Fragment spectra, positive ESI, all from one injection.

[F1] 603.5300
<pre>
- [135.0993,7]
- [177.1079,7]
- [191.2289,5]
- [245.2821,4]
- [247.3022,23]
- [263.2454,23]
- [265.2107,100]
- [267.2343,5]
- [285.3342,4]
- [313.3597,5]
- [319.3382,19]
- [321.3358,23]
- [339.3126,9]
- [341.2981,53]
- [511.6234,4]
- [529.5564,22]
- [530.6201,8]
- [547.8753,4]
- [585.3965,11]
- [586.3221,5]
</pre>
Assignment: The ion is C39H71O4+. This scan alone may not settle the call. Much of the strong signal is not assigned to this ion. Retention 89.0 min.

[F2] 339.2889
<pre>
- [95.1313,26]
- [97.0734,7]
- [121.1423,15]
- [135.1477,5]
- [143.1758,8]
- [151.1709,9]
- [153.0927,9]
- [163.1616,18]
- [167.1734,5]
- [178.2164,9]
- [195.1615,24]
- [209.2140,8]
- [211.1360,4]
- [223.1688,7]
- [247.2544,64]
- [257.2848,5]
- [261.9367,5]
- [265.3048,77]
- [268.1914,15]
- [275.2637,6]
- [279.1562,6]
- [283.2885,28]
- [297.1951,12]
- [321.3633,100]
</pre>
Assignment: The ion is C21H39O3+. This scan alone may not settle the call. Much of the strong signal is not assigned to this ion. Retention 89.0 min.

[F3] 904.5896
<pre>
- [221.1718,7]
- [269.9712,4]
- [286.8999,17]
- [310.8966,5]
- [426.3289,6]
- [577.6842,7]
- [597.4359,5] C34H61O8+
- [603.5424,61]
- [605.5909,100] C43H75N+•
- [606.7902,9]
- [607.7631,6]
- [612.4693,4] C31H66NO10+
- [622.6142,8] C40H80NO3+
- [624.4751,6] C36H67NO5P+
- [631.5909,9]
- [635.8656,6]
- [644.6028,6]
- [691.7738,7]
- [712.2411,7]
- [723.5294,6] C42H76O7P+
- [731.7023,5]
- [742.5596,8]
- [745.3990,8]
- [759.6121,8]
- [768.6432,23]
- [771.6268,5]
- [788.8307,9]
- [799.5950,9]
- [819.6664,76]
- [822.7476,7]
- [887.8633,15]
</pre>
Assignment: Tentative composition C47H87NO13P+. Retention 89.1 min.

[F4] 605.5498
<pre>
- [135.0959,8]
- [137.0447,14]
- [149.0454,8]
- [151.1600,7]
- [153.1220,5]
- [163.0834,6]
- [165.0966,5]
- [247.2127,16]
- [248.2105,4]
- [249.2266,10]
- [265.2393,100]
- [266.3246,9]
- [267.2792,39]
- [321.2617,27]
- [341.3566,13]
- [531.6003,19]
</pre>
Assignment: The ion is C39H73O4+. This scan alone may not settle the call. Retention 89.3 min.

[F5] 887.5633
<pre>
- [282.9720,64]
- [603.4257,4]
- [605.6597,24]
- [627.5355,100] C41H71O4+
- [645.6281,7]
- [725.6639,4]
</pre>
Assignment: Likely the lipid PI 38:4 (C47H83O13P, [M+H]+). Retention 89.3 min.

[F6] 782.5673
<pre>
- [184.0247,17] C7H6NO5+
- [509.5562,7]
- [523.5131,6]
- [537.5773,6]
- [599.5189,20]
- [723.5555,100] C42H78NO6P+•
- [724.6238,13]
</pre>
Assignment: Tentative composition C44H81NO8P+. Retention 89.4 min.

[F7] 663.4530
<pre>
- [439.2036,19] C26H32O4P+
- [495.2651,100] C30H40O4P+
- [551.3281,57] C34H48O4P+
- [607.3920,12] C38H56O4P+
</pre>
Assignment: Likely Tris(2,4-di-tert-butylphenyl)phosphate, CC(C)(C)c1ccc(OP(=O)(Oc2ccc(C(C)(C)C)cc2C(C)(C)C)Oc2ccc(C(C)(C)C)cc2C(C)(C)C)c(C(C)(C)C)c1 or a close isomer (C42H63O4P, [M+H]+). Likely class: Organic phosphoric acids and derivatives. Retention 89.5 min.
Candidates for C42H63O4P [M+H]+, with the chance of each: Tris(2,4-di-tert-butylphenyl)phosphate, CC(C)(C)c1ccc(OP(=O)(Oc2ccc(C(C)(C)C)cc2C(C)(C)C)Oc2ccc(C(C)(C)C)cc2C(C)(C)C)c(C(C)(C)C)c1 (0.43); tris(3,5-ditert-butylphenyl) phosphate, CC(C)(C)c1cc(OP(=O)(Oc2cc(C(C)(C)C)cc(C(C)(C)C)c2)Oc2cc(C(C)(C)C)cc(C(C)(C)C)c2)cc(C(C)(C)C)c1 (0.04); other (0.53)

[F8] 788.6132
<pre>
- [184.0231,100] C7H6NO5+
- [185.0368,6] C8H10O3P+
- [603.5754,44] C43H73N+•
- [647.6100,4] C39H84O4P+
- [729.5708,5]
- [771.5159,4]
</pre>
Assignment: Tentatively the lipid PC 36:1 (C44H86NO8P, [M+H]+). This scan alone may not settle the call. Retention 89.6 min.

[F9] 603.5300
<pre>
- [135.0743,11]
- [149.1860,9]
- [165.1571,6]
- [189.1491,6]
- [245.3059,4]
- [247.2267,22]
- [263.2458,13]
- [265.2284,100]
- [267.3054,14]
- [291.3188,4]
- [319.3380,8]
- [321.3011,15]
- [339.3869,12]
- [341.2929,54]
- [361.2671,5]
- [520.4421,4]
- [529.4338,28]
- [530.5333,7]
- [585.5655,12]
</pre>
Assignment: The ion is C39H71O4+. This scan alone may not settle the call. Much of the strong signal is not assigned to this ion. Retention 90.1 min.

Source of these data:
Organism: Homo sapiens
Instrument: LTQ Orbitrap Velos
Preparation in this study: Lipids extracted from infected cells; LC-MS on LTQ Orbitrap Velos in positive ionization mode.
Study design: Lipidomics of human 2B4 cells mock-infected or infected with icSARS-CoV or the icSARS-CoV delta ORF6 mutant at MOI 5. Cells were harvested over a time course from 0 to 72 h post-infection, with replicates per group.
Treatment: icSARS-CoV delta ORF6 mutant infection
Material: cells
Dose: MOI 5
Strain: 2B4
Time: 12 h post-infection
Method: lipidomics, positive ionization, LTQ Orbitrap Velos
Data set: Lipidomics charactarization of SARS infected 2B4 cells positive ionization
